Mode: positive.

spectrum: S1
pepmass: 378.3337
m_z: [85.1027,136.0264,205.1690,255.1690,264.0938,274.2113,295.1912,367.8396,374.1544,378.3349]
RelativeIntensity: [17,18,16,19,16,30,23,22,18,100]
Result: Ion formula C22H45NNaO2+; adduct and structure open. This ion alone may not settle the call. Much of the strong signal is not assigned to this ion. Retention time: 7.3 min.

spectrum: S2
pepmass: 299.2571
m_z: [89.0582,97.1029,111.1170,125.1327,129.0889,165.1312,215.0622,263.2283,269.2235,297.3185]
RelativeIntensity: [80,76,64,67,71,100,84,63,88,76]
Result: Ion formula probably C18H35O3+. A better scan would help confirm this. Much of the strong signal is not assigned to this ion. Retention time: 7.0 min.

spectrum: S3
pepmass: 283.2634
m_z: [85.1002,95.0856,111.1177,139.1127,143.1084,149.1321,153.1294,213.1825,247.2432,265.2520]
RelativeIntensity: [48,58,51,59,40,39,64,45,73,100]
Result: Ion formula C18H35O2+; adduct and structure open. Much of the strong signal is not assigned to this ion. Retention time: 6.6 min.

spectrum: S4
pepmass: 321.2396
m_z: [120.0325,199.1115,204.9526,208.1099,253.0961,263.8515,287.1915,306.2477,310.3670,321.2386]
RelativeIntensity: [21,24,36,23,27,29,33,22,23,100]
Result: Ion formula probably C18H34NaO3+. This ion alone may not settle the call. Much of the strong signal is not assigned to this ion. Retention time: 6.8 min.

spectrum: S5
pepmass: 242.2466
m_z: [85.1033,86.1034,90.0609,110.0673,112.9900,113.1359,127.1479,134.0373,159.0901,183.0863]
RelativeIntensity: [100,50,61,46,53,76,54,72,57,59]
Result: Ion formula probably C15H32NO+. A better scan would help confirm this. Much of the strong signal is not assigned to this ion. Retention time: 6.7 min.

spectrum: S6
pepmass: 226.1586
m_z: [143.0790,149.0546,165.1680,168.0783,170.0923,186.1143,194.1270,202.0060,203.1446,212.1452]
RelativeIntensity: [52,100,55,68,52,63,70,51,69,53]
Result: Unknown. Retention time: 6.8 min.

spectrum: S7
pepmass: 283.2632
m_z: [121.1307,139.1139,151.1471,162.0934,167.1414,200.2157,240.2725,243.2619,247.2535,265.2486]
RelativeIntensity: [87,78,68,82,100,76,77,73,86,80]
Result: Ion formula probably C18H35O2+. Much of the strong signal is not assigned to this ion. Retention time: 7.2 min.

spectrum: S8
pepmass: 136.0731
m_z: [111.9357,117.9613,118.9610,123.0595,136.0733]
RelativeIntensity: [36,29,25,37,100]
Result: Ion formula probably C6H11NNaO+. This ion alone may not settle the call. Retention time: 7.3 min.

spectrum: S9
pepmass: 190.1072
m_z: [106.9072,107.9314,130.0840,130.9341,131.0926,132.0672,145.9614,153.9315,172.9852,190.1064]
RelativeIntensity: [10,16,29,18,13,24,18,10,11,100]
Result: Ion formula probably C8H16NO4+. A better scan would help confirm this. Retention time: 7.1 min.

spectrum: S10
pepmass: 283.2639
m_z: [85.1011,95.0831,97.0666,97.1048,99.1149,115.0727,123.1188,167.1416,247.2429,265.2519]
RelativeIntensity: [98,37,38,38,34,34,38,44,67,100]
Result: Ion formula C18H35O2+; adduct and structure open. Much of the strong signal is not assigned to this ion. Retention time: 6.7 min.

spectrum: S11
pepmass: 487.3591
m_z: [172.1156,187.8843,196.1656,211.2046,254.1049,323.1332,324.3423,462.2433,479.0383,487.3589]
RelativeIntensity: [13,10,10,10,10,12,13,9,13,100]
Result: Ion formula probably C25H52NaO7+. This ion alone may not settle the call. Retention time: 7.1 min.

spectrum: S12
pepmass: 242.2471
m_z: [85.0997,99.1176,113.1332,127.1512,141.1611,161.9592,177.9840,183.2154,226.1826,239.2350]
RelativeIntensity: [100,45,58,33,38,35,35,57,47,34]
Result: By mass alone: 113.1332 C8H17+, 99.1176 C7H15+. Retention time: 6.9 min.

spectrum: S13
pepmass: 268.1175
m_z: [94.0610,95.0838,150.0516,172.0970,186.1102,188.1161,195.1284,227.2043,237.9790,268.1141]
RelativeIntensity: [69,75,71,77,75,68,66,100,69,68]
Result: Unknown. Retention time: 7.0 min.

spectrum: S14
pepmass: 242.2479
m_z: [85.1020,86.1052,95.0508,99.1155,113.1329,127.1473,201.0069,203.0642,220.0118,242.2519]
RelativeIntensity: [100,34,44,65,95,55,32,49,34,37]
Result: Ion formula probably C15H32NO+. Retention time: 6.9 min.

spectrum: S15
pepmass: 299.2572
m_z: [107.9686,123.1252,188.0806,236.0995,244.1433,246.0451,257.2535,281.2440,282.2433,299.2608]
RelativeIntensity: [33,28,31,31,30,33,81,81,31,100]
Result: Ion formula probably C18H35O3+. A better scan would help confirm this. Much of the strong signal is not assigned to this ion. Retention time: 6.7 min.

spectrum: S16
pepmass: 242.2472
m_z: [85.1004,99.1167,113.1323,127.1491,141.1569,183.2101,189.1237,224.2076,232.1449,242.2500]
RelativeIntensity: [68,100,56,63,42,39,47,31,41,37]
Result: Ion formula probably C15H32NO+. A better scan would help confirm this. Retention time: 7.0 min.

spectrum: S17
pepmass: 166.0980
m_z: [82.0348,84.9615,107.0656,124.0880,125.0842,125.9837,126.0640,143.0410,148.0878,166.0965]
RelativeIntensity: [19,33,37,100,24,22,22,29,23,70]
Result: Precursor loses H2O to 148.0878, C2H2O to 124.0880. Retention time: 6.8 min.

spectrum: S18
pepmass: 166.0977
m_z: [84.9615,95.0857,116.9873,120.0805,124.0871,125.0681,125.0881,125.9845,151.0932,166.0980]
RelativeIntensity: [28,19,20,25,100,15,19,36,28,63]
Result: Ion formula probably C8H12N3O+. A better scan would help confirm this. Retention time: 6.9 min.

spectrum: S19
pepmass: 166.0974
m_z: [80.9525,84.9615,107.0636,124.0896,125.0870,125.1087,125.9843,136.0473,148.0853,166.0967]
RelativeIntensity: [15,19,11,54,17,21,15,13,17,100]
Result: Ion formula probably C8H12N3O+. A better scan would help confirm this. Retention time: 7.2 min.

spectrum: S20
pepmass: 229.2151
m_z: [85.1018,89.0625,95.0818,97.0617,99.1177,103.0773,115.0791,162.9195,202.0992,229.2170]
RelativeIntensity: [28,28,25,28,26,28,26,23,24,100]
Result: Ion formula C14H29O2+; adduct and structure open. A better scan would help confirm this. Much of the strong signal is not assigned to this ion. Retention time: 7.1 min.

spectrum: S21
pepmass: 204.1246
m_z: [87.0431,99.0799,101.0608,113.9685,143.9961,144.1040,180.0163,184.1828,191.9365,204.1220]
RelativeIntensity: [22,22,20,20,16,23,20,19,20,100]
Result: Precursor loses C2H4O2 to 144.1040. By mass alone: 101.0608 C5H9O2+. Retention time: 6.9 min.

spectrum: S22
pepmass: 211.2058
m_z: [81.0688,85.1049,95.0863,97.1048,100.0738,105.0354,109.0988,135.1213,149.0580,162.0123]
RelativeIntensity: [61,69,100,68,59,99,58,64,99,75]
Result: By mass alone: 95.0863 C7H11+. Retention time: 7.1 min.

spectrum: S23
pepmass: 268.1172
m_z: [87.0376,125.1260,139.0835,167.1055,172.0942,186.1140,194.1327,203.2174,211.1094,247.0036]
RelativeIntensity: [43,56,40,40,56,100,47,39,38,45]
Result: Unknown. Retention time: 7.2 min.

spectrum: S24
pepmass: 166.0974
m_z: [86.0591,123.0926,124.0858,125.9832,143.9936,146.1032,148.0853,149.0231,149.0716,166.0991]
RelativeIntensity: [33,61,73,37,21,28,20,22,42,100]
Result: Ion C8H12N3O+, likely [M+H]+ of C8H11N3O; structure open. A better scan would help confirm this. Retention time: 6.9 min.
Annotated peaks: 86.0591 C4H8NO+ (C4H4N2 lost); 123.0926 C7H11N2+ (HNCO lost); 124.0858 C6H10N3+ (C2H2O lost); 149.0716 C8H9N2O+ (NH3 lost); 166.0991 C8H12N3O+ (precursor)

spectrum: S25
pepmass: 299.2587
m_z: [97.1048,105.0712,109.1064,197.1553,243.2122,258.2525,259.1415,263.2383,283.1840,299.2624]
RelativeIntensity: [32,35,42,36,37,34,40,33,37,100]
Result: Precursor loses 2 H2O to 263.2383. Retention time: 6.9 min.

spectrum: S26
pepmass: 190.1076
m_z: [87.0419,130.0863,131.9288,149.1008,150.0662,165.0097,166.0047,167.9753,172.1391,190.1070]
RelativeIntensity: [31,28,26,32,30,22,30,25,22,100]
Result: Ion formula probably C8H16NO4+. A better scan would help confirm this. Much of the strong signal is not assigned to this ion. Retention time: 6.8 min.

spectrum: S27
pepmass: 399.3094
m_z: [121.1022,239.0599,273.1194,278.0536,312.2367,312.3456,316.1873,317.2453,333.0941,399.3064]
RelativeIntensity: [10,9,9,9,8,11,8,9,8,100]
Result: Ion formula probably C21H44NaO5+. This ion alone may not settle the call. Retention time: 7.2 min.

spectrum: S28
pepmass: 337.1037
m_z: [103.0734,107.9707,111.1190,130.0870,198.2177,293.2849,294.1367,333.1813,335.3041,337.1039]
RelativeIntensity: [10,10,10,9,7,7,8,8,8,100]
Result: Ion formula probably C18H18NaO5+. This ion alone may not settle the call. Retention time: 6.7 min.

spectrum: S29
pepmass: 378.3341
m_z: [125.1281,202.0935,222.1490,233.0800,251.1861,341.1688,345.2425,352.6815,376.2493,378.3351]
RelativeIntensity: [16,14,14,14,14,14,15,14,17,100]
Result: Ion formula probably C22H45NNaO2+. This ion alone may not settle the call. Much of the strong signal is not assigned to this ion. Retention time: 7.3 min.

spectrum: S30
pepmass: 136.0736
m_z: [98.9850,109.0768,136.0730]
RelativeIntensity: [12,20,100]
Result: Ion formula probably C6H11NNaO+. A better scan would help confirm this. Retention time: 7.3 min.

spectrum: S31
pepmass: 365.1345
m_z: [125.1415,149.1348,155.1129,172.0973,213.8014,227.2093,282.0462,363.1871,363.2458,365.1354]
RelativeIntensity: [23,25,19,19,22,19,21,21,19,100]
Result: Ion formula C20H22NaO5+; adduct and structure open. This ion alone may not settle the call. Much of the strong signal is not assigned to this ion. Retention time: 6.7 min.

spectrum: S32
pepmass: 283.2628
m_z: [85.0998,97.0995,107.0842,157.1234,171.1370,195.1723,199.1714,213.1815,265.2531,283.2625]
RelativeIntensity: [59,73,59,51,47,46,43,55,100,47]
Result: Ion formula C18H35O2+; adduct and structure open. Much of the strong signal is not assigned to this ion. Retention time: 6.6 min.

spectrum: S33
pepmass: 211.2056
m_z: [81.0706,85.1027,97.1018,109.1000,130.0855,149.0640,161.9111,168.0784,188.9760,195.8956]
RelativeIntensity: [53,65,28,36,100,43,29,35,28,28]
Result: Ion formula probably C14H27O+. Much of the strong signal is not assigned to this ion. Retention time: 7.1 min.

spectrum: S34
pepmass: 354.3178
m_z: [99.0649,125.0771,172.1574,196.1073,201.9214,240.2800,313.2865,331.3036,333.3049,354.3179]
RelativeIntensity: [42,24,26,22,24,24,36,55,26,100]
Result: Not annotated. Retention time: 7.2 min.

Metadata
Organism or sample type: Homo sapiens
Acquired on: maXis (Bruker Daltonics maXis series)
Preparation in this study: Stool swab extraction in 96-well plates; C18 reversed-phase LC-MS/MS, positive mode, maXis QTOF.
Material: human stool
Title: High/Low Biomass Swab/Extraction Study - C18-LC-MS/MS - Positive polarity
